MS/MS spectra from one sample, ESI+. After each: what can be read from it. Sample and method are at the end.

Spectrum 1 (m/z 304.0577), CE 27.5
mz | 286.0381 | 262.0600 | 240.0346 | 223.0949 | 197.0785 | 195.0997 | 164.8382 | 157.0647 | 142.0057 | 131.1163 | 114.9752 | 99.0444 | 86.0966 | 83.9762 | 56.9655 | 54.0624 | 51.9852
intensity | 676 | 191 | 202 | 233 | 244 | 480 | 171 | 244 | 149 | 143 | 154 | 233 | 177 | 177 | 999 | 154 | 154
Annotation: Losses from the precursor: C6H10O5 to 142.0057. Low-mass fragments fit 99.0444 C5H7O2+, 86.0966 C5H12N+. Possible markers: 86.0966 (leucine or isoleucine immonium).

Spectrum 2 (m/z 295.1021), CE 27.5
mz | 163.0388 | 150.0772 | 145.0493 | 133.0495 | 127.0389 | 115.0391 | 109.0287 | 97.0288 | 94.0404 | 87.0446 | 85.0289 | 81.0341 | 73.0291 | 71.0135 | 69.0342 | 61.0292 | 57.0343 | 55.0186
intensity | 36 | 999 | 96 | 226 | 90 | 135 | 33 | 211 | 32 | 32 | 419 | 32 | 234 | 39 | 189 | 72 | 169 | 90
assignment | - | - | C6H9O4+ (loss of C5H10O5) | C5H9O4+ (loss of C6H10O5) | C6H7O3+ (loss of C5H12O6) | C5H7O3+ (loss of C6H12O6) | - | C5H5O2+ (loss of C6H14O7) | - | - | C4H5O2+ | - | C3H5O2+ | - | C4H5O+ | C2H5O2+ | C3H5O+ | C3H3O+
Annotation: The ion is C11H19O9+. Confidence 0.99.

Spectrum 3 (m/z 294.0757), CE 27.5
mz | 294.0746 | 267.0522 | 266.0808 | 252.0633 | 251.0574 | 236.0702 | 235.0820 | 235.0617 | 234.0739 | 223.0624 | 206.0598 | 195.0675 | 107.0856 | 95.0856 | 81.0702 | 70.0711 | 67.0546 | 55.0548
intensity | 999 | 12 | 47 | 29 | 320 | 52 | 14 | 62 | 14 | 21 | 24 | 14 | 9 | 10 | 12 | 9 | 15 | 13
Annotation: Losses from the precursor: CO to 266.0808. Candidate ion formulas, none certain: C17H12NO4+ 0.75. If C17H12NO4+: main product ions: 266.0808 C16H12NO3+, 236.0702 C15H10NO2+, 206.0598 C14H8NO+.

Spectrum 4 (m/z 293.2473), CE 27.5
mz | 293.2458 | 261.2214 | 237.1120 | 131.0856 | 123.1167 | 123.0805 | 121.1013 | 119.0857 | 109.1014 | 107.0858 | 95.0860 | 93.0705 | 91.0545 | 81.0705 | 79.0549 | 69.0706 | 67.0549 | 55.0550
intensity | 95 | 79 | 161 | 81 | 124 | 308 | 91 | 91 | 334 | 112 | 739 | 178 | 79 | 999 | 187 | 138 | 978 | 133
assignment | precursor | C18H29O+ (loss of CH4O) | - | C10H11+ (loss of C9H22O2) | C9H15+ (loss of C10H18O2) | C8H11O+ (loss of C11H22O) | C9H13+ (loss of C10H20O2) | C9H11+ (loss of C10H22O2) | C8H13+ (loss of C11H20O2) | C8H11+ (loss of C11H22O2) | C7H11+ (loss of C12H22O2) | C7H9+ | C7H7+ | C6H9+ | C6H7+ | C5H9+ | C5H7+ | C4H7+
Annotation: Tentatively the lipid FA 18:3 methyl ester (C19H32O2, [M+H]+). Confidence 0.58.

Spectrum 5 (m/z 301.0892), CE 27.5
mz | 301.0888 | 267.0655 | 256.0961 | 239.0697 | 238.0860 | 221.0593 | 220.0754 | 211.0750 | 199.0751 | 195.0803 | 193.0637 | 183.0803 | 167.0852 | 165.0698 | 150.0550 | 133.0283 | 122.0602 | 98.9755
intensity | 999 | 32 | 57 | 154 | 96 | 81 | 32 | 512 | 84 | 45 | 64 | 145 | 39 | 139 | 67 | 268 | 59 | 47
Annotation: Low-mass fragments fit 122.0602 C7H8NO+. Candidate ion formulas, none certain: C17H17O3S+ 0.42.

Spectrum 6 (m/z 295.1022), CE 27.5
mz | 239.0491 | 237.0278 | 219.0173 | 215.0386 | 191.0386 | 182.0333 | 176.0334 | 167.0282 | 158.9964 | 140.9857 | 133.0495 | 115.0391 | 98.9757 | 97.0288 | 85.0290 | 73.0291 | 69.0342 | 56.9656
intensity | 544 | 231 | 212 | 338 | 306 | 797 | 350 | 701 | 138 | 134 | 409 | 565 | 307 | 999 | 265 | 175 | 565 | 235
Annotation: Ion C11H19O9+, likely [M+H]+ of C11H18O9; structure open. Much of the strong signal is not assigned to this ion.

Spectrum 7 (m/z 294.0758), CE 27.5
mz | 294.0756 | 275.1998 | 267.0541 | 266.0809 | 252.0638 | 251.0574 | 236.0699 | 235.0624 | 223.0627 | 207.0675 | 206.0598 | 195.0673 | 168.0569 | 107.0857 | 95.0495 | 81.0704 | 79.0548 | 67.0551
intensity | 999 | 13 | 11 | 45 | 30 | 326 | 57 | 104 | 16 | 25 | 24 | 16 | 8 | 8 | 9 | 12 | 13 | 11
assignment | precursor | - | - | C16H12NO3+ (loss of CO) | - | C15H9NO3+• | C15H10NO2+ (loss of C2H2O2) | C15H9NO2+• | - | - | C14H8NO+ (loss of C3H4O3) | - | - | - | - | - | - | -
Annotation: Ion C17H12NO4+, likely [M+H]+ of C17H11NO4; structure open. Confidence 0.77.

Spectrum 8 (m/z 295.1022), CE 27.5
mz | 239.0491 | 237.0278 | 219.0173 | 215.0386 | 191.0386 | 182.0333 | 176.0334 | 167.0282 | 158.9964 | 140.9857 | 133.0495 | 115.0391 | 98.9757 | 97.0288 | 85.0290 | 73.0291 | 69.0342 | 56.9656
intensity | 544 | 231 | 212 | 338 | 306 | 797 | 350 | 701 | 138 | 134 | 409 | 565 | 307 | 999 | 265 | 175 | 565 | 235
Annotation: Ion C11H19O9+, likely [M+H]+ of C11H18O9; structure open. Much of the strong signal is not assigned to this ion.

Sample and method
Species named by the depositors: Clematis chinensis
MS platform: Q Exactive
Project: Reference metabolome of Clematis chinensis, several tissues, redundant spectra removed
